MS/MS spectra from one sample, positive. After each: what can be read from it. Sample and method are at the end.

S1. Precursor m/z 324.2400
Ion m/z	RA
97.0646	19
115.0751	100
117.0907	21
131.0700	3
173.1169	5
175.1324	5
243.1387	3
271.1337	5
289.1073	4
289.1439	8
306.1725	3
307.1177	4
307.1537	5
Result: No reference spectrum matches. No formula scored well. Low-mass fragments fit 117.0907 C6H13O2+, 115.0751 C6H11O2+, 97.0646 C6H9O+. It comes off at 322 s.

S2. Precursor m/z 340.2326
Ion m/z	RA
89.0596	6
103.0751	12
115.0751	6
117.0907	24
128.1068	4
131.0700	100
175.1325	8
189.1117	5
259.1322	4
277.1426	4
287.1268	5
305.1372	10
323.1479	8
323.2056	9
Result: C15H34NO7+; most likely C15H30O7 as [M+NH4]+. No structure assigned. Estimated probability 0.88. It comes off at 323 s.
Peaks: 89.0596: C4H9O2+; 103.0751: C5H11O2+; 115.0751: C6H11O2+; 117.0907: C6H13O2+; 131.0700: C6H11O3+; 175.1325: C9H19O3+ (loss of C6H15NO4); 323.2056: C15H31O7+ (loss of NH3)

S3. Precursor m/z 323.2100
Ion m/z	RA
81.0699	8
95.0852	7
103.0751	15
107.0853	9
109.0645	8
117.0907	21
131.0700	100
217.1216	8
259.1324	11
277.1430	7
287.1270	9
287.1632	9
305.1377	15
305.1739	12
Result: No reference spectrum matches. No formula scored well. Low-mass fragments fit 131.0700 C6H11O3+, 117.0907 C6H13O2+, 109.0645 C7H9O+, 107.0853 C8H11+, 103.0751 C5H11O2+, 95.0852 C7H11+, 81.0699 C6H9+. It comes off at 324 s.

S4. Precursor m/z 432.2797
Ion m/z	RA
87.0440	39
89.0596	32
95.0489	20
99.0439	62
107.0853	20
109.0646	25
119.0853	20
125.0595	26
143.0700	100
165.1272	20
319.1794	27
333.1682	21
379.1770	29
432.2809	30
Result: Best ion formula, uncertain: C18H42NO10+. Another ion of the same compound would help confirm this. Estimated probability 0.85. It comes off at 324 s.
Peaks: 87.0440: C4H7O2+; 89.0596: C4H9O2+; 95.0489: C6H7O+; 99.0439: C5H7O2+; 107.0853: C8H11+; 109.0646: C7H9O+; 119.0853: C9H11+; 125.0595: C7H9O2+; 143.0700: C7H11O3+; 165.1272: C11H17O+; 432.2809: C18H42NO10+ (precursor)

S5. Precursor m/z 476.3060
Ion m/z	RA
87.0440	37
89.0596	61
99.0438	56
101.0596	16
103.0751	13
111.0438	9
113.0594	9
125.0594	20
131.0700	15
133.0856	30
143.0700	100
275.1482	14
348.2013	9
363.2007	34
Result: C20H46NO11+; most likely C20H42O11 as [M+NH4]+. No structure assigned. Estimated probability 0.80. It comes off at 331 s.
Possible structures for C20H42O11 [M+NH4]+ (probability): decaethylene glycol, OCCOCCOCCOCCOCCOCCOCCOCCOCCOCCO 0.12; none of these 0.88
Peaks: 87.0440: C4H7O2+; 89.0596: C4H9O2+; 99.0438: C5H7O2+; 101.0596: C5H9O2+; 103.0751: C5H11O2+; 111.0438: C6H7O2+; 113.0594: C6H9O2+; 125.0594: C7H9O2+; 131.0700: C6H11O3+; 143.0700: C7H11O3+; 363.2007: C17H31O8+ (loss of C3H15NO3)

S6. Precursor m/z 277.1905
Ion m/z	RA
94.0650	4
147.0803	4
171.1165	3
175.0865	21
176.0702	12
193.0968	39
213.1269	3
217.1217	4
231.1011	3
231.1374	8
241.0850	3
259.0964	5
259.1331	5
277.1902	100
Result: C16H25N2O2+; most likely C16H24N2O2 as [M+H]+. No structure assigned. Estimated probability 0.75. It comes off at 332 s.
Peaks: 94.0650: C6H8N+ (loss of C10H17NO2); 147.0803: C10H11O+ (loss of C6H14N2O); 171.1165: C13H15+ (loss of C3H10N2O2); 175.0865: C10H11N2O+ (loss of C6H14O); 176.0702: C10H10NO2+ (loss of C6H15N); 193.0968: C10H13N2O2+ (loss of C6H12); 213.1269: C15H17O+ (loss of CH8N2O); 217.1217: C14H17O2+ (loss of C2H8N2); 231.1374: C15H19O2+ (loss of CH6N2); 277.1902: C16H25N2O2+ (precursor)

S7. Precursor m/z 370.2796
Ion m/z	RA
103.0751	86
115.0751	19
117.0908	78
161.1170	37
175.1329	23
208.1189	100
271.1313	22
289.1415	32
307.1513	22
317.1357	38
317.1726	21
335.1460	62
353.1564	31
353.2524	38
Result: C17H40NO7+; most likely C17H36O7 as [M+NH4]+. No structure assigned. Much of the strong signal is not assigned to this ion. It comes off at 332 s.

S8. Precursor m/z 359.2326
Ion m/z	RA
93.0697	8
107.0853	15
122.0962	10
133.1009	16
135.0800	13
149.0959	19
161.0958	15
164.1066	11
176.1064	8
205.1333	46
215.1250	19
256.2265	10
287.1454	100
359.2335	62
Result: C21H31N2O3+; most likely C21H30N2O3 as [M+H]+. No structure assigned. Estimated probability 0.77. It comes off at 332 s.
Peaks: 93.0697: C7H9+; 107.0853: C8H11+; 122.0962: C8H12N+; 135.0800: C9H11O+; 149.0959: C10H13O+; 161.0958: C11H13O+ (loss of C10H18N2O2); 164.1066: C10H14NO+ (loss of C11H17NO2); 176.1064: C11H14NO+ (loss of C10H17NO2); 205.1333: C12H17N2O+ (loss of C9H14O2); 359.2335: C21H31N2O3+ (precursor)

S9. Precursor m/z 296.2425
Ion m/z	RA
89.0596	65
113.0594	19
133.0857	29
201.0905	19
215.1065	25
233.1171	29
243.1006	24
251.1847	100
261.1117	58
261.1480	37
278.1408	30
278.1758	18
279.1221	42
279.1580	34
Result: C14H34NO5+; most likely C14H30O5 as [M+NH4]+. No structure assigned. Much of the strong signal is not assigned to this ion. It comes off at 334 s.

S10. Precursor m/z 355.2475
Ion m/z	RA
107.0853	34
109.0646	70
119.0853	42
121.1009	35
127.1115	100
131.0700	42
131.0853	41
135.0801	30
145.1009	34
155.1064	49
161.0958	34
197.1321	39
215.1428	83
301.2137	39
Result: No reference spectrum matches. No formula scored well. Low-mass fragments fit 155.1064 C9H15O2+, 135.0801 C9H11O+, 131.0853 C10H11+, 131.0700 C6H11O3+, 127.1115 C8H15O+, 119.0853 C9H11+, 109.0646 C7H9O+, 107.0853 C8H11+. It comes off at 336 s.

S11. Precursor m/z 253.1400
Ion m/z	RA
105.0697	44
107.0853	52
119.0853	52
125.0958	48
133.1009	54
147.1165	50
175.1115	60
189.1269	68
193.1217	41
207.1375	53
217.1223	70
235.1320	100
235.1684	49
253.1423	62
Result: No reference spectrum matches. No formula scored well. Low-mass fragments fit 125.0958 C8H13O+. It comes off at 337 s.

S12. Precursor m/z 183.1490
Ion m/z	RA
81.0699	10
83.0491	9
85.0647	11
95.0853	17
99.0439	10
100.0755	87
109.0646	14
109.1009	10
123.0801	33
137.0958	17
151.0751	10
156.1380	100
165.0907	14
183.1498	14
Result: C10H19N2O+; most likely C10H18N2O as [M+H]+. No structure assigned. Estimated probability 0.76. It comes off at 337 s.
Peaks: 81.0699: C6H9+ (loss of C4H10N2O); 83.0491: C5H7O+ (loss of C5H12N2); 85.0647: C5H9O+ (loss of C5H10N2); 95.0853: C7H11+ (loss of C3H8N2O); 100.0755: C5H10NO+ (loss of C5H9N); 109.0646: C7H9O+ (loss of C3H10N2); 109.1009: C8H13+ (loss of C2H6N2O); 123.0801: C8H11O+ (loss of C2H8N2); 137.0958: C9H13O+ (loss of CH6N2); 156.1380: C9H18NO+ (loss of HCN); 183.1498: C10H19N2O+ (precursor)

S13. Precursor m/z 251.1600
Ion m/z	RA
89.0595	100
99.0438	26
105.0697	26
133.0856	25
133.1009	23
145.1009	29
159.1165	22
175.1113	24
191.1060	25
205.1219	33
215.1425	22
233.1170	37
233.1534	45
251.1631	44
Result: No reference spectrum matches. No formula scored well. Low-mass fragments fit 99.0438 C5H7O2+, 89.0595 C4H9O2+. Often a marker: 89.0595 (polyethylene glycol unit); isomers are possible. It comes off at 339 s.

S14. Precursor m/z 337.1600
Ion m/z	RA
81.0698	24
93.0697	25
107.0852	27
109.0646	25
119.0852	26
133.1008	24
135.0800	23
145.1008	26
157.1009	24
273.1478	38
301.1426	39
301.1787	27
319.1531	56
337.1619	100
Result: Reads as calcium adduct ion (CaC13H31NO4S+). This scan alone may not settle the call. Estimated probability 0.62. It comes off at 339 s.

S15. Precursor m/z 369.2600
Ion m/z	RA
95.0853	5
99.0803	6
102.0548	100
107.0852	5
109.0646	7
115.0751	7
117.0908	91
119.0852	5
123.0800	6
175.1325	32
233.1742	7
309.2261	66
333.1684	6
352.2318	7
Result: C16H37N2O7+; most likely C16H33NO7 as [M+NH4]+. No structure assigned. Estimated probability 0.82. It comes off at 340 s.
Peaks: 95.0853: C7H11+; 99.0803: C6H11O+; 102.0548: C4H8NO2+; 107.0852: C8H11+; 109.0646: C7H9O+; 115.0751: C6H11O2+; 117.0908: C6H13O2+; 119.0852: C9H11+; 123.0800: C8H11O+; 175.1325: C9H19O3+ (loss of C7H18N2O4); 233.1742: C12H25O4+ (loss of C4H12N2O3); 309.2261: C15H33O6+ (loss of CH4N2O); 352.2318: C16H34NO7+ (loss of NH3)

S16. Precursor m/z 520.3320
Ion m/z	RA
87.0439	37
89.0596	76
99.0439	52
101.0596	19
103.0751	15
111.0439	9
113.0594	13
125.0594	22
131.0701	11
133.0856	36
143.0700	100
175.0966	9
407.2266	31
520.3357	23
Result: C22H50NO12+; most likely C22H46O12 as [M+NH4]+. No structure assigned. Estimated probability 0.81. It comes off at 340 s.
Possible structures for C22H46O12 [M+NH4]+ (probability): undecaethylene glycol, OCCOCCOCCOCCOCCOCCOCCOCCOCCOCCOCCO 0.10; none of these 0.90
Peaks: 87.0439: C4H7O2+; 89.0596: C4H9O2+; 99.0439: C5H7O2+; 101.0596: C5H9O2+; 103.0751: C5H11O2+; 111.0439: C6H7O2+; 113.0594: C6H9O2+; 125.0594: C7H9O2+; 131.0701: C6H11O3+; 143.0700: C7H11O3+; 175.0966: C8H15O4+; 407.2266: C19H35O9+ (loss of C3H15NO3); 520.3357: C22H50NO12+ (precursor)

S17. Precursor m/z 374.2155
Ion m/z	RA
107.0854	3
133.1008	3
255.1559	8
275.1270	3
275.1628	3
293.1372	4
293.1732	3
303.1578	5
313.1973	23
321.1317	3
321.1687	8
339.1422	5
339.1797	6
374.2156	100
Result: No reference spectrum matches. No formula scored well. Low-mass fragments fit 107.0854 C8H11+. It comes off at 340 s.

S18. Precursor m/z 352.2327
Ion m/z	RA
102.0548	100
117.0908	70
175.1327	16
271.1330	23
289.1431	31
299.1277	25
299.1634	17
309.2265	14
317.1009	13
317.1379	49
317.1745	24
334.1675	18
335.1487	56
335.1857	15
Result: Best ion formula, uncertain: C16H34NO7+. Another ion of the same compound would help confirm this. Much of the strong signal is not assigned to this ion. It comes off at 343 s.

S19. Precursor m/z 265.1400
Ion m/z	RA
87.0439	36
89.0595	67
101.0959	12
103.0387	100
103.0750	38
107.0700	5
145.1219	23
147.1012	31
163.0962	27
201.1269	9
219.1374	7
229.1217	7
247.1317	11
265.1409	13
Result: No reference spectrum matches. Formula candidates: C10H21N2O6+, score 0.13. Low-mass fragments fit 163.0962 C7H15O4+, 147.1012 C7H15O3+, 145.1219 C8H17O2+, 107.0700 C4H11O3+, 103.0750 C5H11O2+, 103.0387 C4H7O3+, 101.0959 C6H13O+, 89.0595 C4H9O2+, 87.0439 C4H7O2+. Often a marker: 89.0595 (polyethylene glycol unit); isomers are possible. It comes off at 348 s.

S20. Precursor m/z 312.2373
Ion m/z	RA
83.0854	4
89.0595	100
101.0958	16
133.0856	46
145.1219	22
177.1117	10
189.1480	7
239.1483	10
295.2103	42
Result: [M+NH4]+ of C14H30O6, probably 2-[2-[2-[2-(2-butoxyethoxy)ethoxy]ethoxy]ethoxy]ethanol, CCCCOCCOCCOCCOCCOCCO. Estimated probability 0.73. It comes off at 348 s.
Possible structures for C14H30O6 [M+NH4]+ (probability): 2-[2-[2-[2-(2-butoxyethoxy)ethoxy]ethoxy]ethoxy]ethanol, CCCCOCCOCCOCCOCCOCCO 0.73; none of these 0.27
Peaks: 83.0854: C6H11+; 89.0595: C4H9O2+ from *CCOCCO; 101.0958: C6H13O+ from *CCOCCCC; 145.1219: C8H17O2+ from *CCOCCOCCCC; 239.1483: C10H23O6+ from *OCCOCCOCCOCCOCCO; 295.2103: C14H31O6+ (loss of NH3)

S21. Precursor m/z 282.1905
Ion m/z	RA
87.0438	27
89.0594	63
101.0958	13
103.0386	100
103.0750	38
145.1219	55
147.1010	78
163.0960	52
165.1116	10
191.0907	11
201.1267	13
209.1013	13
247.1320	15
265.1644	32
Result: Tentatively 2-[2-[2-(2-butoxyethoxy)ethoxy]ethoxy]acetic acid, CCCCOCCOCCOCCOCC(=O)O (C12H24O6, [M+NH4]+). Likely class: Carboxylic acids and derivatives. Estimated probability 0.51. It comes off at 348 s.
Possible structures for C12H24O6 [M+NH4]+ (probability): 2-[2-[2-(2-butoxyethoxy)ethoxy]ethoxy]acetic acid, CCCCOCCOCCOCCOCC(=O)O 0.51; none of these 0.49
Peaks: 87.0438: C4H7O2+ (loss of C8H21NO4); 89.0594: C4H9O2+ (loss of C8H19NO4); 101.0958: C6H13O+ (loss of C6H15NO5); 103.0386: C4H7O3+ (loss of C8H21NO3); 103.0750: C5H11O2+ (loss of C7H17NO4); 145.1219: C8H17O2+ (loss of C4H11NO4); 147.1010: C7H15O3+ (loss of C5H13NO3); 163.0960: C7H15O4+ (loss of C5H13NO2); 165.1116: C7H17O4+ (loss of C5H11NO2); 209.1013: C8H17O6+ (loss of C4H11N); 265.1644: C12H25O6+ (loss of NH3)

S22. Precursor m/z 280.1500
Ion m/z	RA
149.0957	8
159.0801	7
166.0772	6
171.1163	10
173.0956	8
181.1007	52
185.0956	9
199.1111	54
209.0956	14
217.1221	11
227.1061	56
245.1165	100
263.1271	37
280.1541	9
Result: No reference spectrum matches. No formula scored well. It comes off at 349 s.

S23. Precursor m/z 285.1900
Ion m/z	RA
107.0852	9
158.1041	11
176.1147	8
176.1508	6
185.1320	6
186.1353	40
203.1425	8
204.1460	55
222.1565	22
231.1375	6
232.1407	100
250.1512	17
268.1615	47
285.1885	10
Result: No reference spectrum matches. No formula scored well. It comes off at 349 s.

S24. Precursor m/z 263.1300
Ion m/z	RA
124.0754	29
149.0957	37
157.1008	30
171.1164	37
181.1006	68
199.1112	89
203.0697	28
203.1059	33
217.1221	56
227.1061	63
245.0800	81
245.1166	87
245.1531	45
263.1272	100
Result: Best ion formula, uncertain: C15H19O4+. Estimated probability 0.80. It comes off at 350 s.
Peaks: 149.0957: C10H13O+ (loss of C5H6O3); 157.1008: C12H13+ (loss of C3H6O4); 171.1164: C13H15+ (loss of C2H4O4); 181.1006: C14H13+ (loss of CH6O4); 199.1112: C14H15O+ (loss of CH2O2 + H2O); 203.0697: C12H11O3+ (loss of C3H8O); 203.1059: C13H15O2+ (loss of C2H4O2); 217.1221: C14H17O2+ (loss of CH2O2); 227.1061: C15H15O2+ (loss of 2 H2O); 245.1166: C15H17O3+ (loss of H2O); 263.1272: C15H19O4+ (precursor)

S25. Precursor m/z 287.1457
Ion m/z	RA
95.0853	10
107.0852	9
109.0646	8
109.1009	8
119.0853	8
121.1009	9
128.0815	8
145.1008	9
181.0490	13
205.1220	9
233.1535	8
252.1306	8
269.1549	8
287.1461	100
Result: C12H24NaO6+; most likely C12H24O6 as [M+Na]+. No structure assigned. Another ion of the same compound would help confirm this. Estimated probability 0.88. It comes off at 351 s.
Peaks: 95.0853: C7H11+ (loss of C5H13NaO6); 107.0852: C8H11+ (loss of C4H13NaO6); 109.0646: C7H9O+ (loss of C5H15NaO5); 109.1009: C8H13+ (loss of C4H11NaO6); 119.0853: C9H11+ (loss of C3H13NaO6); 287.1461: C12H24NaO6+ (precursor)

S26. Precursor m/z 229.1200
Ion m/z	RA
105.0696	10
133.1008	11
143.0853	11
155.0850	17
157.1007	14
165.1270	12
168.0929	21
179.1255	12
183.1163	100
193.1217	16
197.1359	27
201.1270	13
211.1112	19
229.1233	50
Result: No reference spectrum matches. No formula scored well. Low-mass fragments fit 165.1270 C11H17O+, 157.1007 C12H13+, 155.0850 C12H11+, 105.0696 C8H9+. It comes off at 352 s.

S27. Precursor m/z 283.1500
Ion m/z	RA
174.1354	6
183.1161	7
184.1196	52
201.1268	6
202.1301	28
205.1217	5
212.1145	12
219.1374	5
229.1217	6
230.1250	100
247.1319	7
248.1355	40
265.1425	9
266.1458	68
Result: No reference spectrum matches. Formula candidates: C10H23N2O7+, score 0.65. Top candidate: [M+H]+ of C10H22N2O7. It comes off at 353 s.

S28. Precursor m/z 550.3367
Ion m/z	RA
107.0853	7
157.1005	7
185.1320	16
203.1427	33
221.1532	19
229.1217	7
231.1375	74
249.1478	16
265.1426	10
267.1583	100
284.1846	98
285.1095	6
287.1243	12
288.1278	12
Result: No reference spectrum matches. No formula scored well. Low-mass fragments fit 157.1005 C12H13+, 107.0853 C8H11+. It comes off at 357 s.

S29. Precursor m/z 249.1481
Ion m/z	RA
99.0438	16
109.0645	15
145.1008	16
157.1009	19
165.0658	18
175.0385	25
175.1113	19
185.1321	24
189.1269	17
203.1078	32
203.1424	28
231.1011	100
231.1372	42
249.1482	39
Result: The ion is C15H21O3+. Estimated probability 1.00. It comes off at 357 s.
Peaks: 99.0438: C5H7O2+ (loss of C10H14O); 109.0645: C7H9O+ (loss of C8H12O2); 157.1009: C12H13+ (loss of C3H8O3); 175.1113: C12H15O+ (loss of C3H6O2); 185.1321: C14H17+ (loss of CH2O2 + H2O); 189.1269: C13H17O+ (loss of C2H4O2); 203.1424: C14H19O+ (loss of CH2O2); 231.1372: C15H19O2+ (loss of H2O); 249.1482: C15H21O3+ (precursor)
